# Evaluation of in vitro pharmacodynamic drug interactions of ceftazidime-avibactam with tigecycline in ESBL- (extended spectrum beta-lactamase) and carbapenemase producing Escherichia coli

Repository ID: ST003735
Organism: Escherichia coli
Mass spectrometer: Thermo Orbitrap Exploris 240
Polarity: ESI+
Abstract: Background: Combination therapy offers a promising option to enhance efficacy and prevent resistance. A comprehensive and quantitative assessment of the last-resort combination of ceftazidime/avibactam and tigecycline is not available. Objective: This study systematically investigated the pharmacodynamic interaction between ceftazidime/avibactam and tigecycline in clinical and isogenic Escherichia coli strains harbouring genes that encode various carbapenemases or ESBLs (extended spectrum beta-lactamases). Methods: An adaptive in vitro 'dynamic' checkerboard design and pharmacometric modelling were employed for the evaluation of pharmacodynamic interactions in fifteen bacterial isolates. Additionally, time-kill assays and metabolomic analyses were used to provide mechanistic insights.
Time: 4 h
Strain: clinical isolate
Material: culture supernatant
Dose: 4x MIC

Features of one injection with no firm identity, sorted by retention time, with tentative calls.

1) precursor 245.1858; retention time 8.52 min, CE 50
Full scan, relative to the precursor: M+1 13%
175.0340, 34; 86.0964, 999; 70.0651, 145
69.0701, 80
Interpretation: Tentatively H-Leu-Ile-OH, CCC(C)C(NC(=O)C(N)CC(C)C)C(=O)O or a related isomer (C12H24N2O3, [M+H]+).
Assigned peaks: 86.0964 C5H12N+ loss of C7H13NO3; 70.0651 C4H8N+ loss of C8H17NO3; 69.0701 C5H9+ loss of C7H16N2O3

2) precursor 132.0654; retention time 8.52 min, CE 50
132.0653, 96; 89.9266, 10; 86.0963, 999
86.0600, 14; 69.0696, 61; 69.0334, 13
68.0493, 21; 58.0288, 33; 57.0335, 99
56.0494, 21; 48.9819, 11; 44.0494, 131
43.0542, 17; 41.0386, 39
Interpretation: Composition C5H10NO3+; not identified further. Much of the strong signal is not assigned to this ion. The spectrum may be mixed.

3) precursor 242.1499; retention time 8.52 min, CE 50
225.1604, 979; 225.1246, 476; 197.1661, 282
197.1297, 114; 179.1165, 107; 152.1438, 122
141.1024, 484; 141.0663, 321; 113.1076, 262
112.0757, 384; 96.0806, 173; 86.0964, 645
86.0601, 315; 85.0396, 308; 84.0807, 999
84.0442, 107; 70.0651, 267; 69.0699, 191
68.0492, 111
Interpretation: Tentatively CC(C)CC1NC(=O)C(CCC(N)=O)NC1=O or a related isomer (C11H19N3O3, [M+H]+). The spectrum may be mixed.
Assigned peaks: 152.1438 C10H18N+ loss of CH2N2O3; 141.1024 C7H13N2O+ loss of C4H7NO2; 141.0663 C6H9N2O2+ loss of C5H11NO; 113.1076 C6H13N2+ loss of C5H7NO3; 112.0757 C6H10NO+ loss of C5H10N2O2; 96.0806 C6H10N+ loss of C5H10N2O3; 86.0964 C5H12N+ loss of C6H8N2O3; 86.0601 C4H8NO+ loss of C7H12N2O2; 85.0396 C3H5N2O+ loss of C8H15NO2; 84.0807 C5H10N+ loss of C6H10N2O3; 84.0442 C4H6NO+ loss of C7H14N2O2; 70.0651 C4H8N+ loss of C7H12N2O3; 69.0699 C5H9+ loss of C6H11N3O3; 68.0492 C4H6N+ loss of C7H14N2O3
Chance of each structure for C11H19N3O3 [M+H]+: CC(C)CC1NC(=O)C(CCC(N)=O)NC1=O 0.39; NCCCCC1NC(=O)C2CC(O)CN2C1=O (in silico) 0.03; none of these 0.58

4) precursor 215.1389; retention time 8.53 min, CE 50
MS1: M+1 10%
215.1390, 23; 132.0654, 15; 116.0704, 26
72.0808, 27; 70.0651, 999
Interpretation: Likely H-Pro-Val-OH, CC(C)C(NC(=O)C1CCCN1)C(=O)O or a close isomer (C10H18N2O3, [M+H]+). Class: Carboxylic acids and derivatives.
Assigned peaks: 215.1390 C10H19N2O3+ (precursor); 70.0651 C4H8N+ loss of C6H11NO3
Chance of each structure for C10H18N2O3 [M+H]+: H-Pro-Val-OH, CC(C)C(NC(=O)C1CCCN1)C(=O)O 0.78; none of these 0.22

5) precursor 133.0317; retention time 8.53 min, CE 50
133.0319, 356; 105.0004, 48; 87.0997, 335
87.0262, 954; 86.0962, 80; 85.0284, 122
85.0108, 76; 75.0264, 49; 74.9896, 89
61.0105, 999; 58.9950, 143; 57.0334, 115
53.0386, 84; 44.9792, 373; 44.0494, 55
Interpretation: Likely formula C5H8O2S ([M+H]+, ion C5H9O2S+). The spectrum may be mixed.
Assigned peaks: 133.0319 C5H9O2S+ (precursor); 105.0004 C3H5O2S+ loss of C2H4; 87.0262 C4H7S+ loss of CH2O2; 85.0284 C4H5O2+ loss of CH4S; 85.0108 C4H5S+ loss of CH4O2; 75.0264 C3H7S+ loss of C2H2O2; 74.9896 C2H3OS+ loss of C3H6O; 61.0105 C2H5S+ loss of C3H4O2; 58.9950 C2H3S+ loss of C3H6O2; 57.0334 C3H5O+ loss of C2H4OS; 53.0386 C4H5+ loss of CH4O2S; 44.9792 CHS+ loss of C4H8O2
Chance of each structure for C5H8O2S [M+H]+: 3-methylsulfanyloxolan-2-one, CSC1CCOC1=O 0.19; none of these 0.81

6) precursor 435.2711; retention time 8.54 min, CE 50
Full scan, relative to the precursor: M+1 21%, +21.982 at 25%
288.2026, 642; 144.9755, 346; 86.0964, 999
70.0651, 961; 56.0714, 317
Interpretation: Ion formula probably C21H35N6O4+.
Assigned peaks: 288.2026 C12H26N5O3+ loss of C9H9NO; 86.0964 C5H12N+; 70.0651 C4H8N+

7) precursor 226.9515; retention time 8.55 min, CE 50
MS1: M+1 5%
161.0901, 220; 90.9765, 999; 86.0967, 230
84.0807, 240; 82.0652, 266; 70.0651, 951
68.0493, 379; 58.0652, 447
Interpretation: Probably not a sample metabolite as such: salt cluster ion, C3H3O6Na4+. A better scan would help confirm this.

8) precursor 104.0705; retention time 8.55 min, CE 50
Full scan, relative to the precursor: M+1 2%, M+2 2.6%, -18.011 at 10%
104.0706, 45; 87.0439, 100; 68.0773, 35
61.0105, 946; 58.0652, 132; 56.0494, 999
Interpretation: Likely formula C4H9NO2 ([M+H]+, ion C4H10NO2+).
Assigned peaks: 104.0706 C4H10NO2+ (precursor); 87.0439 C4H7O2+ loss of NH3; 58.0652 C3H8N+ loss of CH2O2; 56.0494 C3H6N+ loss of CH4O2
Chance of each structure for C4H9NO2 [M+H]+: (3-aminooxetan-3-yl)methanol, NC1(CO)COC1 0.11; none of these 0.89

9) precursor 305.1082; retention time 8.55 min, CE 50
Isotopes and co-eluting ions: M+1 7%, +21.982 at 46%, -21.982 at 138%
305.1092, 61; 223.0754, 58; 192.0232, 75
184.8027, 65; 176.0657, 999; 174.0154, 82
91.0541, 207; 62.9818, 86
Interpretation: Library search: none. Tentative formulas, best first: C12H22N2O3PS+ 0.29. Mass differences fit C5H7NO3 to 176.0657. Low-mass fragments fit 91.0541 C7H7+.

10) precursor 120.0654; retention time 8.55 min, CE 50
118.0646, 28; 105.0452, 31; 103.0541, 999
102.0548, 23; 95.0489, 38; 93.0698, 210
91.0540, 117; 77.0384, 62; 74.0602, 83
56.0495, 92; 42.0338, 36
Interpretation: Composition C4H10NO3+; not identified further. The spectrum may be mixed.

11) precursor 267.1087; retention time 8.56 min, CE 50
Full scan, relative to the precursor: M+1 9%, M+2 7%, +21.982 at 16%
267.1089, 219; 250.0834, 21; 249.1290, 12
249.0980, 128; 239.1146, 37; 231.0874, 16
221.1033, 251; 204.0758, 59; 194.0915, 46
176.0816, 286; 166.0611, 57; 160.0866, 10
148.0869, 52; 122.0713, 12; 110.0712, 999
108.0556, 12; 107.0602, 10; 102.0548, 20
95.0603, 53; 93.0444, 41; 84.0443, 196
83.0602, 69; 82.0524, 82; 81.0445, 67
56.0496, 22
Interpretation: Tentatively O=C1CCC(C(=O)NC(Cc2cnc[nH]2)C(=O)O)N1 or a related isomer (C11H14N4O4, [M+H]+). Class: Carboxylic acids and derivatives.
Assigned peaks: 267.1089 C11H15N4O4+ (precursor); 249.0980 C11H13N4O3+ loss of H2O; 221.1033 C10H13N4O2+ loss of CH2O2; 204.0758 C10H10N3O2+ loss of CH5NO2; 194.0915 C9H12N3O2+ loss of C2H3NO2; 176.0816 C9H10N3O+ loss of C2H5NO3; 166.0611 C7H8N3O2+ loss of C4H7NO2; 148.0869 C8H10N3+ loss of C3H5NO4; 110.0712 C5H8N3+ loss of C6H7NO4; 95.0603 C5H7N2+ loss of C6H8N2O4; 93.0444 C5H5N2+ loss of C6H10N2O4; 84.0443 C4H6NO+ loss of C7H9N3O3; 83.0602 C4H7N2+ loss of C7H8N2O4; 81.0445 C4H5N2+ loss of C7H10N2O4
Chance of each structure for C11H14N4O4 [M+H]+: O=C1CCC(C(=O)NC(Cc2cnc[nH]2)C(=O)O)N1 0.36; none of these 0.64

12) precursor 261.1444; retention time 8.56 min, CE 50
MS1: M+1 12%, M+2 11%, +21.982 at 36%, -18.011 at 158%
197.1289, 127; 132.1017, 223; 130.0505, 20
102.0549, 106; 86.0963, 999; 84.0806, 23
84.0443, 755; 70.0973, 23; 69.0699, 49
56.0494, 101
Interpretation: Tentatively 2-[[(4S)-4-amino-4-carboxybutanoyl]amino]hexanoic acid, CCCCC(NC(=O)CCC(N)C(=O)O)C(=O)O or a related isomer (C11H20N2O5, [M+H]+). Class: Carboxylic acids and derivatives.
Assigned peaks: 197.1289 C10H17N2O2+ loss of CH2O2 + H2O; 132.1017 C6H14NO2+ loss of C5H7NO3; 102.0549 C4H8NO2+ loss of C7H13NO3; 86.0963 C5H12N+ loss of C6H9NO5; 84.0443 C4H6NO+ loss of C7H15NO4; 69.0699 C5H9+ loss of C6H12N2O5; 56.0494 C3H6N+
Chance of each structure for C11H20N2O5 [M+H]+: gamma-Glutamylleucine, CC(C)CC(NC(=O)CCC(N)C(=O)O)C(=O)O 0.30; gamma-Glu-Ile, CCC(C)C(NC(=O)CCC(N)C(=O)O)C(=O)O 0.15; 2-[[(4S)-4-amino-4-carboxybutanoyl]amino]hexanoic acid, CCCCC(NC(=O)CCC(N)C(=O)O)C(=O)O 0.08; none of these 0.47

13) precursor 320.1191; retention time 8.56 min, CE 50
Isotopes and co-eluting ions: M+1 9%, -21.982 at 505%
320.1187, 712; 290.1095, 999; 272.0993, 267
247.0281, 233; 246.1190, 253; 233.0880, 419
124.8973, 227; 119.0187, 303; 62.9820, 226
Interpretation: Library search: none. No confident formula. Mass differences fit CH2O to 290.1095, C2H2O3 to 246.1190.

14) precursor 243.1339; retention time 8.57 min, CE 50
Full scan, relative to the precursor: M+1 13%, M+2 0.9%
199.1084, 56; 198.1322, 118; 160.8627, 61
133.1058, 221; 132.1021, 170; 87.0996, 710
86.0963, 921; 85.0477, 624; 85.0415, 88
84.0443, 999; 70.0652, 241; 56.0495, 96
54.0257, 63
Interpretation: Ion formula probably C11H19N2O4+.
Assigned peaks: 199.1084 C9H15N2O3+ loss of C2H4O; 132.1021 C6H14NO2+ loss of C5H5NO2; 86.0963 C5H12N+ loss of C6H7NO4; 84.0443 C4H6NO+ loss of C7H13NO3; 70.0652 C4H8N+ loss of C7H11NO4; 56.0495 C3H6N+ loss of C8H13NO4

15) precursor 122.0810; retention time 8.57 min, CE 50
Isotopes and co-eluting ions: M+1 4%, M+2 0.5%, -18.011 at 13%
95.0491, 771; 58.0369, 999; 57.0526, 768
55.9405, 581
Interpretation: Composition C4H12NO3+; not identified further. Much of the strong signal is not assigned to this ion.

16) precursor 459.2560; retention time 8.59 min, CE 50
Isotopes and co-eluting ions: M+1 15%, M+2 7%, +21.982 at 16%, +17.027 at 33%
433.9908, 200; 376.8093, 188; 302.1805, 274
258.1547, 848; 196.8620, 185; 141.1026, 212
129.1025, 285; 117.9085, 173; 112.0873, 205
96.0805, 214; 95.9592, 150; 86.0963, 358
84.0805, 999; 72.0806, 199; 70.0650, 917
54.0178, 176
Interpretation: Ion formula probably C22H36N4NaO5+. Another ion of the same compound would help confirm this.
Assigned peaks: 141.1026 C7H13N2O+; 129.1025 C6H13N2O+; 112.0873 C5H10N3+; 96.0805 C6H10N+; 86.0963 C5H12N+; 84.0805 C5H10N+; 72.0806 C4H10N+; 70.0650 C4H8N+
